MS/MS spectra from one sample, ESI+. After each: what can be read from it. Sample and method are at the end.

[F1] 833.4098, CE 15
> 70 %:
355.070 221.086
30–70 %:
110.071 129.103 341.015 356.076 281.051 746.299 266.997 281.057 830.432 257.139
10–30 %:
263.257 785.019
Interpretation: By mass alone: 129.103 C6H13N2O+. No formula scored well. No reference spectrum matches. The spectrum may be mixed. RT = 862 s

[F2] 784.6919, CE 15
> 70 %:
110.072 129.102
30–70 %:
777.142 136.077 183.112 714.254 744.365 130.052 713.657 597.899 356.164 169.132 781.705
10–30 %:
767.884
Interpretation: By mass alone: 136.077 C8H10NO+. Often a marker: 136.077 (tyrosine immonium); isomers are possible. No formula scored well. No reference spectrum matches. The spectrum may be mixed. RT = 865 s

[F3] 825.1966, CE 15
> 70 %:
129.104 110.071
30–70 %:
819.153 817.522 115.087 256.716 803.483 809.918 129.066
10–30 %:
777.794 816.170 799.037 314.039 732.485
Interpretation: By mass alone: 129.066 C5H9N2O2+, 115.087 C5H11N2O+. No formula scored well. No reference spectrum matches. The spectrum may be mixed. RT = 875 s

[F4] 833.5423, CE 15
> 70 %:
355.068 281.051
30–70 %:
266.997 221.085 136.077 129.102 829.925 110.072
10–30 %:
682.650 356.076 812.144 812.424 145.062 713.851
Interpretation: By mass alone: 110.072 C5H8N3+. Often a marker: 110.072 (histidine immonium); isomers are possible. No formula scored well. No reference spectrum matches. The spectrum may be mixed. RT = 875 s

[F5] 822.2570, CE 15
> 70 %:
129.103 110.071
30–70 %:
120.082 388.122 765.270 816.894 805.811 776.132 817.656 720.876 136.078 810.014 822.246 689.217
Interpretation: By mass alone: 129.103 C6H13N2O+, 120.082 C8H10N+, 110.071 C5H8N3+. Often a marker: 120.082 (phenylalanine immonium), 110.071 (histidine immonium); isomers are possible. No formula scored well. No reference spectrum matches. The spectrum may be mixed. RT = 884 s

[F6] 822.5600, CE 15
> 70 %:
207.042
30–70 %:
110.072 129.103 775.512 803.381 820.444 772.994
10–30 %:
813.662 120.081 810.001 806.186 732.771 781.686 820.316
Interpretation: By mass alone: 129.103 C6H13N2O+, 120.081 C8H10N+. Often a marker: 120.081 (phenylalanine immonium); isomers are possible. No formula scored well. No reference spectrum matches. The spectrum may be mixed. RT = 888 s

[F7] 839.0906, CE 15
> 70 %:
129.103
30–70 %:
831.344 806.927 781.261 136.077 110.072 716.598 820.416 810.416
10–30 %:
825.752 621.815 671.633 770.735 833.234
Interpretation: By mass alone: 136.077 C8H10NO+, 129.103 C6H13N2O+. Often a marker: 136.077 (tyrosine immonium); isomers are possible. No formula scored well. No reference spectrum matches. The spectrum may be mixed. RT = 893 s

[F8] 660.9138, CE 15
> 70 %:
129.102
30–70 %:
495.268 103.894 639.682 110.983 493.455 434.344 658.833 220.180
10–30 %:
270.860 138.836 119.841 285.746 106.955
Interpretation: No formula scored well. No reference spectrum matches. The spectrum may be mixed. RT = 894 s

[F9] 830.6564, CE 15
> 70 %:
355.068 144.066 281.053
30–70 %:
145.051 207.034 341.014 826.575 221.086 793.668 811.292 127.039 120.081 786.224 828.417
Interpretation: By mass alone: 144.066 C6H10NO3+, 120.081 C8H10N+. Often a marker: 120.081 (phenylalanine immonium); isomers are possible. No formula scored well. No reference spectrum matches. The spectrum may be mixed. RT = 895 s

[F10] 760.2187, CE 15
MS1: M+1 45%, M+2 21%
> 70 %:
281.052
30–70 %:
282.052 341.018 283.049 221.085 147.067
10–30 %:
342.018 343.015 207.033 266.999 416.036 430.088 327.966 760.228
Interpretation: Reads as siloxane background ion. RT = 1068 s

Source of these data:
Mass spectrometer: Waters SYNAPT G2-S
